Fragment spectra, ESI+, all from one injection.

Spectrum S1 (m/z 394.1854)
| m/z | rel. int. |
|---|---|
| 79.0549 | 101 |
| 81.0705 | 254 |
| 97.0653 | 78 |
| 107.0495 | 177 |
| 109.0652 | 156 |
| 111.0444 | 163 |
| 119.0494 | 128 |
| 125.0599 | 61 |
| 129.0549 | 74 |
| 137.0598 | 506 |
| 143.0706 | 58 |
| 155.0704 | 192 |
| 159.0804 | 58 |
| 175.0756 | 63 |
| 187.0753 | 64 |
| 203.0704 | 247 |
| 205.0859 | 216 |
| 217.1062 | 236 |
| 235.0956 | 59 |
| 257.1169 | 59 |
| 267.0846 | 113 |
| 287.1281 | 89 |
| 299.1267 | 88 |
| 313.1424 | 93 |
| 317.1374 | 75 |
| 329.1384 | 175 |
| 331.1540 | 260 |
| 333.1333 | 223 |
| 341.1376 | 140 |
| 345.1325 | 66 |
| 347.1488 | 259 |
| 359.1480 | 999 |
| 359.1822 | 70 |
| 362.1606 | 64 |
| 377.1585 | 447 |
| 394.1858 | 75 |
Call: Ion C20H28NO7+, likely [M+NH4]+ of C20H24O7; structure open. tR 435 s.

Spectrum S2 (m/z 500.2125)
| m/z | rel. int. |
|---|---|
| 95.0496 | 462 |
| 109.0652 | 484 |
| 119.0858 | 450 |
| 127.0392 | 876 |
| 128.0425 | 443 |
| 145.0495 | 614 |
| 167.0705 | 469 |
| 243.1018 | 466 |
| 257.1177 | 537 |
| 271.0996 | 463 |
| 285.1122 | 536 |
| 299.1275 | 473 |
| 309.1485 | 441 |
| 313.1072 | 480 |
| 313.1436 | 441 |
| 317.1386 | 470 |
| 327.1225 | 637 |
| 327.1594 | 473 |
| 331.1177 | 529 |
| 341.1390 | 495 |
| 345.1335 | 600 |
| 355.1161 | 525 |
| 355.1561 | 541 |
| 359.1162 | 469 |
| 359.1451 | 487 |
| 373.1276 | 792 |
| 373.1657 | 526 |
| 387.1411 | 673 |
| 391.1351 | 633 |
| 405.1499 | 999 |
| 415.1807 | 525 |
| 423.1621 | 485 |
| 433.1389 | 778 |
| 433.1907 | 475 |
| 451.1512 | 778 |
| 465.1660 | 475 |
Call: Ion formula probably C23H34NO11+. tR 435 s.

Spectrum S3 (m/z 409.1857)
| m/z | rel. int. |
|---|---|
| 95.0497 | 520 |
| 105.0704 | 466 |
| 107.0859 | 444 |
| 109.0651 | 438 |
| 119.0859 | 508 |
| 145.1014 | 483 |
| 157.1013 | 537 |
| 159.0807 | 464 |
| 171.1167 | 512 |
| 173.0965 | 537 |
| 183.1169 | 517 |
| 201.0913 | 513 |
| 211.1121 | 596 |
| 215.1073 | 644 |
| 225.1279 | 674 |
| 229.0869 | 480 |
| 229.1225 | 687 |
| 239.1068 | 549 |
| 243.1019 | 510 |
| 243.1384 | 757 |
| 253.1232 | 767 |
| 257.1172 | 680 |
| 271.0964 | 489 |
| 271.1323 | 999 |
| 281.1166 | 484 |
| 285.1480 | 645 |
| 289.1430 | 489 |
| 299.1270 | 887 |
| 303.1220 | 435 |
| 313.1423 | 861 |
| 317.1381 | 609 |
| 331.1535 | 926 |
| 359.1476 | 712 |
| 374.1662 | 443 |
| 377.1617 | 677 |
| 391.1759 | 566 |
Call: Ion C21H29O8+, likely [M+H]+ of C21H28O8; structure open. (p = 0.96). tR 439 s.
Fragment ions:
m/z 95.0497 C6H7O+
m/z 105.0704 C8H9+
m/z 107.0859 C8H11+
m/z 109.0651 C7H9O+
m/z 119.0859 C9H11+
m/z 145.1014 C11H13+
m/z 157.1013 C12H13+
m/z 159.0807 C11H11O+
m/z 171.1167 C13H15+
m/z 173.0965 C12H13O+
m/z 183.1169 C14H15+
m/z 201.0913 C13H13O2+
m/z 211.1121 C15H15O+ loss of C6H14O7
m/z 215.1073 C14H15O2+ loss of C7H14O6
m/z 225.1279 C16H17O+ loss of C5H12O7
m/z 229.0869 C14H13O3+ loss of C7H16O5
m/z 229.1225 C15H17O2+ loss of C6H12O6
m/z 243.1019 C15H15O3+ loss of C6H14O5
m/z 243.1384 C16H19O2+ loss of C5H10O6
m/z 257.1172 C16H17O3+ loss of C5H12O5
m/z 377.1617 C20H25O7+ loss of CH4O
m/z 391.1759 C21H27O7+ loss of H2O

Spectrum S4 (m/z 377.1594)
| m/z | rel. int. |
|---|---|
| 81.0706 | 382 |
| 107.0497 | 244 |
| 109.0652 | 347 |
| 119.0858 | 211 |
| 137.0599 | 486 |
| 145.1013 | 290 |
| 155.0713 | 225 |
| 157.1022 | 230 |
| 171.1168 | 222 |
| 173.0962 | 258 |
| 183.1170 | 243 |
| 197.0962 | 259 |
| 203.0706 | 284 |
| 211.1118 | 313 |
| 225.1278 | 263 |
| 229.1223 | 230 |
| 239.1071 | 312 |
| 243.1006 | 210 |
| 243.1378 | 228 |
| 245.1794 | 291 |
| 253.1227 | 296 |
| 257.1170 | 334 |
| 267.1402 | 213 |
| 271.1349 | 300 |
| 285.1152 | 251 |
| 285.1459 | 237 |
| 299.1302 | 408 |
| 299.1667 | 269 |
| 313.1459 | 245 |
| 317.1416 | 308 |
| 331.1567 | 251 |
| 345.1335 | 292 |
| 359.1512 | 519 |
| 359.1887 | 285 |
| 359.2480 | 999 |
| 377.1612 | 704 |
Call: Composition C20H25O7+; not identified further. May be an in-source fragment. (p = 1.00). tR 440 s.
Fragment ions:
m/z 81.0706 C6H9+
m/z 107.0497 C7H7O+
m/z 109.0652 C7H9O+
m/z 119.0858 C9H11+
m/z 137.0599 C8H9O2+
m/z 145.1013 C11H13+
m/z 155.0713 C8H11O3+
m/z 157.1022 C12H13+
m/z 171.1168 C13H15+
m/z 173.0962 C12H13O+
m/z 183.1170 C14H15+ loss of C6H10O7
m/z 197.0962 C14H13O+ loss of C6H12O6
m/z 203.0706 C12H11O3+ loss of C8H14O4
m/z 211.1118 C15H15O+ loss of C5H10O6
m/z 225.1278 C16H17O+ loss of C4H8O6
m/z 229.1223 C15H17O2+ loss of C5H8O5
m/z 239.1071 C16H15O2+ loss of C4H10O5
m/z 243.1378 C16H19O2+ loss of C4H6O5
m/z 253.1227 C17H17O2+ loss of C3H8O5
m/z 345.1335 C19H21O6+ loss of CH4O
m/z 377.1612 C20H25O7+ precursor

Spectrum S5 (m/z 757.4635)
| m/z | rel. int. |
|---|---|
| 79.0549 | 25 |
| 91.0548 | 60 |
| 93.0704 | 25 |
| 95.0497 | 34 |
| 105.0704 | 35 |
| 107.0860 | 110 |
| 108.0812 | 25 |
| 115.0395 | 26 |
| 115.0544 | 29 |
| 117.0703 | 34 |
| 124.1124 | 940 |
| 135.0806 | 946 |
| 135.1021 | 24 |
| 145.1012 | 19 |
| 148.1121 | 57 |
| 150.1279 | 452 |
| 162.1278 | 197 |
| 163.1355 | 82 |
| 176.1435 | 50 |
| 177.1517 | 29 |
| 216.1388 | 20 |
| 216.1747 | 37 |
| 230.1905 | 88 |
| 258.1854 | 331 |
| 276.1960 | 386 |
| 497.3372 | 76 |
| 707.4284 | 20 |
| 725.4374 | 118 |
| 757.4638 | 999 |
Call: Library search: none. Formula: undetermined. Fragments with one fitting formula: 150.1279 C10H16N+, 135.0806 C9H11O+, 124.1124 C8H14N+, 107.0860 C8H11+, 91.0548 C7H7+. tR 440 s.

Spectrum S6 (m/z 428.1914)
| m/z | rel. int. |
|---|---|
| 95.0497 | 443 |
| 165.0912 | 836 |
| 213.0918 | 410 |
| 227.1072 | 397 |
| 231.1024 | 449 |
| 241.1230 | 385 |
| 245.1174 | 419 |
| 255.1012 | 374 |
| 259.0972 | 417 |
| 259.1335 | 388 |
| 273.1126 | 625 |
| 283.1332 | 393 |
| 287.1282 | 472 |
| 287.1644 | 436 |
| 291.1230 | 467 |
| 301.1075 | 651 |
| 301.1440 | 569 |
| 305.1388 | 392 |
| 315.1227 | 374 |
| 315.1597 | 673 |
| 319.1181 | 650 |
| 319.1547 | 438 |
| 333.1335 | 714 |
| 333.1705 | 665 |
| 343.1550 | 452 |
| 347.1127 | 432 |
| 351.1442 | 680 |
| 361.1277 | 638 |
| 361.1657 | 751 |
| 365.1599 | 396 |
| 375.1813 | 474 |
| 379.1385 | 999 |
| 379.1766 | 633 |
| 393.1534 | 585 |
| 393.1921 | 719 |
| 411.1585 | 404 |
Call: Ion C20H30NO9+, likely [M+NH4]+ of C20H26O9; structure open. (p = 0.97). tR 440 s.
Fragment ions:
m/z 95.0497 C6H7O+
m/z 165.0912 C10H13O2+
m/z 213.0918 C14H13O2+
m/z 227.1072 C15H15O2+
m/z 231.1024 C14H15O3+ loss of C6H15NO6
m/z 245.1174 C15H17O3+ loss of C5H13NO6
m/z 259.1335 C16H19O3+ loss of C4H11NO6
m/z 283.1332 C18H19O3+ loss of C2H11NO6
m/z 287.1282 C17H19O4+ loss of C3H11NO5
m/z 287.1644 C18H23O3+ loss of C2H7NO6
m/z 291.1230 C16H19O5+ loss of C4H11NO4
m/z 301.1075 C17H17O5+ loss of C3H13NO4
m/z 301.1440 C18H21O4+ loss of C2H9NO5
m/z 305.1388 C17H21O5+ loss of C3H9NO4
m/z 315.1597 C19H23O4+ loss of CH7NO5
m/z 319.1181 C17H19O6+ loss of C3H11NO3
m/z 319.1547 C18H23O5+ loss of C2H7NO4
m/z 333.1335 C18H21O6+ loss of C2H9NO3
m/z 333.1705 C19H25O5+ loss of CH5NO4
m/z 347.1127 C18H19O7+ loss of C2H11NO2
m/z 351.1442 C18H23O7+ loss of C2H7NO2
m/z 365.1599 C19H25O7+ loss of CH5NO2

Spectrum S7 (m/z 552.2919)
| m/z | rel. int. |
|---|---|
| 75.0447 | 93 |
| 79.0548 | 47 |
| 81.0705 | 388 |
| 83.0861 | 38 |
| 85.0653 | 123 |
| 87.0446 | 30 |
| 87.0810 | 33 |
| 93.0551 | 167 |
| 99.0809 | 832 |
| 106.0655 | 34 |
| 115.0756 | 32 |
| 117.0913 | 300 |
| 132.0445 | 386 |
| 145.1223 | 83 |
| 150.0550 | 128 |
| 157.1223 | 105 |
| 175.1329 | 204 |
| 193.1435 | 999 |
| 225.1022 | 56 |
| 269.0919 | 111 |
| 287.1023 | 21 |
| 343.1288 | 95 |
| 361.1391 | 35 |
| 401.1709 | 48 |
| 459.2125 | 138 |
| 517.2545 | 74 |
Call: Ion formula probably C27H42N3O9+. (p = 0.69). tR 441 s.
Fragment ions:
m/z 75.0447 C3H7O2+
m/z 79.0548 C6H7+
m/z 81.0705 C6H9+
m/z 85.0653 C5H9O+
m/z 93.0551 C3H9O3+
m/z 99.0809 C6H11O+
m/z 117.0913 C6H13O2+
m/z 132.0445 C8H6NO+
m/z 145.1223 C8H17O2+
m/z 150.0550 C8H8NO2+
m/z 157.1223 C9H17O2+
m/z 175.1329 C9H19O3+
m/z 193.1435 C9H21O4+
m/z 225.1022 C14H13N2O+

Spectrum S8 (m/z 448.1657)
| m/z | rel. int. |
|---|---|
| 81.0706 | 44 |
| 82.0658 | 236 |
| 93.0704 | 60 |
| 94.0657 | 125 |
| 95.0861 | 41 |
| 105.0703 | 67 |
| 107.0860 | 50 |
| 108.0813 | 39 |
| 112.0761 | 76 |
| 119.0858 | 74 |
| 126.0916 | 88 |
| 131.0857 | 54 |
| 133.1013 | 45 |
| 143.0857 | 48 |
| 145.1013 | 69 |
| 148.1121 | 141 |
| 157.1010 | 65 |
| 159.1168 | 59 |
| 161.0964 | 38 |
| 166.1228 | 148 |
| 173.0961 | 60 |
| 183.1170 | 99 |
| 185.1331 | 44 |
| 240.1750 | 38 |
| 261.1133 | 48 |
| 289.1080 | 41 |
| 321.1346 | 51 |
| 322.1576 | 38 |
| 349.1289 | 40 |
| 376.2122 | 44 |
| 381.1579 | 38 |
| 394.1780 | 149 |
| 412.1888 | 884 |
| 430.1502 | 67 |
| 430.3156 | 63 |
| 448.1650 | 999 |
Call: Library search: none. Formula: undetermined. Fragments with one fitting formula: 166.1228 C10H16NO+, 145.1013 C11H13+, 143.0857 C11H11+, 133.1013 C10H13+, 131.0857 C10H11+, 126.0916 C7H12NO+, 119.0858 C9H11+, 112.0761 C6H10NO+, 107.0860 C8H11+, 105.0703 C8H9+, 94.0657 C6H8N+, 93.0704 C7H9+, 82.0658 C5H8N+, 81.0706 C6H9+. tR 444 s.

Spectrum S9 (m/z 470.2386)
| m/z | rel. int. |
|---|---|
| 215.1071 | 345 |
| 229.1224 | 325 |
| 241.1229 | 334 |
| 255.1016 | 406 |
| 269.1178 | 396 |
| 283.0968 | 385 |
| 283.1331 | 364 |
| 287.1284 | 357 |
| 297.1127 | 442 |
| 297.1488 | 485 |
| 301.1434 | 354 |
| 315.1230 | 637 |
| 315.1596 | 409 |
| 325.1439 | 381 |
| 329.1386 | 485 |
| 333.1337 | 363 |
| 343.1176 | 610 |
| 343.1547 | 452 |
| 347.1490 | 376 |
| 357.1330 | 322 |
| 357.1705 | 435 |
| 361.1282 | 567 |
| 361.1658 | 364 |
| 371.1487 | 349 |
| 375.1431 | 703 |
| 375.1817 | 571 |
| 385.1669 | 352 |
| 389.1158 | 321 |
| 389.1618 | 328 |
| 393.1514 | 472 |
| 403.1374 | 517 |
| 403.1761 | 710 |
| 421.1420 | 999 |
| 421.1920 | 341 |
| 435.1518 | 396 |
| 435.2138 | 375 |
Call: Ion C23H36NO9+, likely [M+NH4]+ of C23H32O9; structure open. Much of the strong signal is not assigned to this ion. tR 444 s.

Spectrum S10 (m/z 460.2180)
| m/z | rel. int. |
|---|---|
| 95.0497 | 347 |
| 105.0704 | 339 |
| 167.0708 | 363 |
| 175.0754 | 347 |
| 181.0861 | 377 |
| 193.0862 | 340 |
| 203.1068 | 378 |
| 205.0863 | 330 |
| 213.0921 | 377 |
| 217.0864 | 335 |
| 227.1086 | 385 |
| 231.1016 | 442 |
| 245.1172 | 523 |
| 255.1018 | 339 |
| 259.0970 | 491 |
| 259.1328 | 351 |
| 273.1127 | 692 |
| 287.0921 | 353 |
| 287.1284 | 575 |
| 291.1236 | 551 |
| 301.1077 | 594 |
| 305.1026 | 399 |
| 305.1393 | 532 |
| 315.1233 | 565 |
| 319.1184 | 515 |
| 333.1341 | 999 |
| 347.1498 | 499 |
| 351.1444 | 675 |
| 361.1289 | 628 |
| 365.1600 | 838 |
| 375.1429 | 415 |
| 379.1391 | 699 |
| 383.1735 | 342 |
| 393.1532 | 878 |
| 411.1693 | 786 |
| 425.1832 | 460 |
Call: Ion C21H34NO10+, likely [M+NH4]+ of C21H30O10; structure open. (p = 0.88). tR 445 s.
Fragment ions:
m/z 95.0497 C6H7O+
m/z 105.0704 C8H9+
m/z 167.0708 C9H11O3+
m/z 175.0754 C11H11O2+
m/z 181.0861 C10H13O3+
m/z 193.0862 C11H13O3+
m/z 203.1068 C13H15O2+
m/z 205.0863 C12H13O3+
m/z 213.0921 C14H13O2+
m/z 217.0864 C13H13O3+
m/z 231.1016 C14H15O3+
m/z 245.1172 C15H17O3+
m/z 315.1233 C18H19O5+ loss of C3H15NO5
m/z 333.1341 C18H21O6+ loss of C3H13NO4
m/z 347.1498 C19H23O6+ loss of C2H11NO4
m/z 351.1444 C18H23O7+ loss of C3H11NO3
m/z 361.1289 C19H21O7+ loss of C2H13NO3
m/z 365.1600 C19H25O7+ loss of C2H9NO3
m/z 379.1391 C19H23O8+ loss of C2H11NO2
m/z 425.1832 C21H29O9+ loss of H2O + NH3

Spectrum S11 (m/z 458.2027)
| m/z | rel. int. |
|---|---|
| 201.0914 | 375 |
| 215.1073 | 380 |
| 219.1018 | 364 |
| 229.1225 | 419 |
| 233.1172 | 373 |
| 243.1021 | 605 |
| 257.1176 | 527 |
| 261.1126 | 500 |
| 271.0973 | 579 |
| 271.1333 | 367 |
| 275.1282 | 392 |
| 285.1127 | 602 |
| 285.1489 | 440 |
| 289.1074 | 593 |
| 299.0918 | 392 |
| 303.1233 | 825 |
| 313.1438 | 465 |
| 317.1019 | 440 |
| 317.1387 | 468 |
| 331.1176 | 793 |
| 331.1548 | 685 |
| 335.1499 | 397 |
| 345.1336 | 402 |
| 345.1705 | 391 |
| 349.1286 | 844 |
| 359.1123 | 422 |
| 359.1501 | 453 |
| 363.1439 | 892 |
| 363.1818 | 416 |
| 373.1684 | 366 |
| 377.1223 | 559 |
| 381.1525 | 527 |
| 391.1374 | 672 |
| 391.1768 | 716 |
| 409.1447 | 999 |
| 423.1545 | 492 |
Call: Ion C21H32NO10+, likely [M+NH4]+ of C21H28O10; structure open. (p = 0.93). tR 450 s.
Fragment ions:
m/z 201.0914 C13H13O2+
m/z 215.1073 C14H15O2+
m/z 219.1018 C13H15O3+
m/z 229.1225 C15H17O2+
m/z 233.1172 C14H17O3+
m/z 243.1021 C15H15O3+
m/z 261.1126 C15H17O4+ loss of C6H15NO6
m/z 275.1282 C16H19O4+ loss of C5H13NO6
m/z 285.1489 C18H21O3+ loss of C3H11NO7
m/z 313.1438 C19H21O4+ loss of C2H11NO6
m/z 317.1387 C18H21O5+ loss of C3H11NO5
m/z 331.1548 C19H23O5+ loss of C2H9NO5
m/z 335.1499 C18H23O6+ loss of C3H9NO4
m/z 345.1336 C19H21O6+ loss of C2H11NO4
m/z 345.1705 C20H25O5+ loss of CH7NO5
m/z 349.1286 C18H21O7+ loss of C3H11NO3
m/z 359.1501 C20H23O6+ loss of CH9NO4
m/z 363.1818 C20H27O6+ loss of CH5NO4

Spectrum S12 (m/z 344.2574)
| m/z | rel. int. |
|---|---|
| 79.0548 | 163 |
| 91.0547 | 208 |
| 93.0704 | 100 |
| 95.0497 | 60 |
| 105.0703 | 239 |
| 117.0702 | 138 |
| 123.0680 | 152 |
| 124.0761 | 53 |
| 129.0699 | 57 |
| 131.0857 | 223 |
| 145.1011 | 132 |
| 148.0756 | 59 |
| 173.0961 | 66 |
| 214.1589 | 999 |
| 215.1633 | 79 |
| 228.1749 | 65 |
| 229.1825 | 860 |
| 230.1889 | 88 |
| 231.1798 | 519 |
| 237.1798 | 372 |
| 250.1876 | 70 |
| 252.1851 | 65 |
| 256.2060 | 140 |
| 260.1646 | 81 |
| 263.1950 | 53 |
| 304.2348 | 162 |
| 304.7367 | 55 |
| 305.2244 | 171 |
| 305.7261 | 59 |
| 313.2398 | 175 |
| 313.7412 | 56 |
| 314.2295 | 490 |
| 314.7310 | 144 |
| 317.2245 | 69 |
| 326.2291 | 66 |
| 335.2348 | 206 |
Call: Ion C22H34NO2+, likely [M+H]+ of C22H33NO2; structure open. This scan alone may not settle the call. (p = 0.74). tR 451 s.
Fragment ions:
m/z 79.0548 C6H7+
m/z 91.0547 C7H7+
m/z 93.0704 C7H9+
m/z 95.0497 C6H7O+
m/z 105.0703 C8H9+
m/z 117.0702 C9H9+
m/z 123.0680 C7H9NO+•
m/z 124.0761 C7H10NO+
m/z 129.0699 C10H9+
m/z 131.0857 C10H11+
m/z 145.1011 C11H13+ loss of C11H21NO2
m/z 148.0756 C9H10NO+ loss of C13H24O
m/z 173.0961 C12H13O+ loss of C10H21NO
m/z 214.1589 C15H20N+ loss of C7H14O2
m/z 228.1749 C16H22N+ loss of C6H12O2
m/z 229.1825 C16H23N+•
m/z 256.2060 C18H26N+ loss of C4H8O2
m/z 260.1646 C16H22NO2+ loss of C6H12

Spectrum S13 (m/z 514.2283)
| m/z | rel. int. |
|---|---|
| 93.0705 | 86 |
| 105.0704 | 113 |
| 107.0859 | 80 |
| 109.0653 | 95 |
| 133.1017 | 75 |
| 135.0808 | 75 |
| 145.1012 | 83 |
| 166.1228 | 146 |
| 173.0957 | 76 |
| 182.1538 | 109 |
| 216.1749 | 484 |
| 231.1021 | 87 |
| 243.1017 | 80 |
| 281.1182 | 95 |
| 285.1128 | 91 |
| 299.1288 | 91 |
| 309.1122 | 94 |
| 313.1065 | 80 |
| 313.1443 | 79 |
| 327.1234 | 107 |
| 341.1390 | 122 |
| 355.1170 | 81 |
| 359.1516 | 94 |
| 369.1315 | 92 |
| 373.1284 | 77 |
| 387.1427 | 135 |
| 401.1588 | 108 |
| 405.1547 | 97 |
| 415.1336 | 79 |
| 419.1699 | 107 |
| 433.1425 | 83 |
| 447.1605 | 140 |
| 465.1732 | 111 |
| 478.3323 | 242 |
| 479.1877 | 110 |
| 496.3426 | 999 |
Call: Composition C24H36NO11+; not identified further. This scan alone may not settle the call. tR 454 s.

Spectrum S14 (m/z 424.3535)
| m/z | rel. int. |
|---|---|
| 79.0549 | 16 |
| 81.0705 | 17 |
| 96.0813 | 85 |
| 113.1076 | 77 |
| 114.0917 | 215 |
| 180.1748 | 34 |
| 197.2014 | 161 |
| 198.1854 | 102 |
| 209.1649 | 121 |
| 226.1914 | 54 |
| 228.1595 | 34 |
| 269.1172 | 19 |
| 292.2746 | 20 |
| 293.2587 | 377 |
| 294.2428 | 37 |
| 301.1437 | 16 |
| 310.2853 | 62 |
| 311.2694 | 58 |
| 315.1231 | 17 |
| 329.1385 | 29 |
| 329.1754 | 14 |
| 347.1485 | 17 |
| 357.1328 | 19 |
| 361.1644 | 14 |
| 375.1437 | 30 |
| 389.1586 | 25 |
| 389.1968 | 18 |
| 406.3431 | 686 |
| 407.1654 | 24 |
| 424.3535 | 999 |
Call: Ion C24H46N3O3+, likely [M+H]+ of C24H45N3O3; structure open. (p = 0.73). tR 455 s.
Fragment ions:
m/z 96.0813 C6H10N+
m/z 113.1076 C6H13N2+
m/z 114.0917 C6H12NO+
m/z 180.1748 C12H22N+
m/z 197.2014 C12H25N2+
m/z 198.1854 C12H24NO+
m/z 209.1649 C12H21N2O+
m/z 226.1914 C12H24N3O+ loss of C12H22O2
m/z 228.1595 C12H22NO3+ loss of C12H24N2
m/z 294.2428 C18H32NO2+ loss of C6H14N2O
m/z 311.2694 C18H35N2O2+ loss of C6H11NO
m/z 406.3431 C24H44N3O2+ loss of H2O
m/z 424.3535 C24H46N3O3+ precursor

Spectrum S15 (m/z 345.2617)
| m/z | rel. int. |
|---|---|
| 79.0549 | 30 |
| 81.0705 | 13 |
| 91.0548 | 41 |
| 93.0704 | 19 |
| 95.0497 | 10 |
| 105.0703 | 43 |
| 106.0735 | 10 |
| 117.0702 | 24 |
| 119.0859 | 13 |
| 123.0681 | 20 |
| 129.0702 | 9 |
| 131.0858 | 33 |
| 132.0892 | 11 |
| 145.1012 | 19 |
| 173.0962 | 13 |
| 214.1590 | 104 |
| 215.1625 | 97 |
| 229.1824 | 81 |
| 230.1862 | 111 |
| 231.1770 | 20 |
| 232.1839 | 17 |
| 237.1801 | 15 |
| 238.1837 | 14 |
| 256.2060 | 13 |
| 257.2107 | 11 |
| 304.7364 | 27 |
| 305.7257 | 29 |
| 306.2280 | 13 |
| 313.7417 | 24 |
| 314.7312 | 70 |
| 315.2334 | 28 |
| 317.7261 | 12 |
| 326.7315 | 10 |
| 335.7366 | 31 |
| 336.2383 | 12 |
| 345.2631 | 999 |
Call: Ion formula probably C22H34NO2+. What was isolated is the M+1 isotope of that ion. (p = 0.75). tR 455 s.

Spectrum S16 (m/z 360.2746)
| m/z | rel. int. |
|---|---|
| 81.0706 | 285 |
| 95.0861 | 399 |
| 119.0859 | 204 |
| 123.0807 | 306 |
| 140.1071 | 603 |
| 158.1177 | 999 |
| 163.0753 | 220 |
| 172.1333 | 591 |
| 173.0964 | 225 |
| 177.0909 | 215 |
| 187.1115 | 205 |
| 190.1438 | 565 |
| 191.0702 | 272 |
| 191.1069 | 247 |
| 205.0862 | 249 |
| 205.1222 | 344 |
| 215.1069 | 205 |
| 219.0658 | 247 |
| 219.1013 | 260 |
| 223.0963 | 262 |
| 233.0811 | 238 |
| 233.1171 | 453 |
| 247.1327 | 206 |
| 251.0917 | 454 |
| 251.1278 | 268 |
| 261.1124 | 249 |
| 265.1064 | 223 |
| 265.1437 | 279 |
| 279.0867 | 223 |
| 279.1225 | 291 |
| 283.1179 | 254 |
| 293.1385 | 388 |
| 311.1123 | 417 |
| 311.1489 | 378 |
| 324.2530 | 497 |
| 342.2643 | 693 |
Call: Ion C19H38NO5+, likely [M+H]+ of C19H37NO5; structure open. tR 456 s.

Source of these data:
Source given for the study: environmental samples
Mass spectrometer: Q Exactive
Preparation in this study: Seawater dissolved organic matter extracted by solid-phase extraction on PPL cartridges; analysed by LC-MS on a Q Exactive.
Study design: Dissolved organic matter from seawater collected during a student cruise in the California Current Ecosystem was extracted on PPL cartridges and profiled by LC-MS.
Setting: California Current Ecosystem, open ocean
Material: seawater dissolved organic matter
Extract: solid-phase extraction, PPL cartridge
Title: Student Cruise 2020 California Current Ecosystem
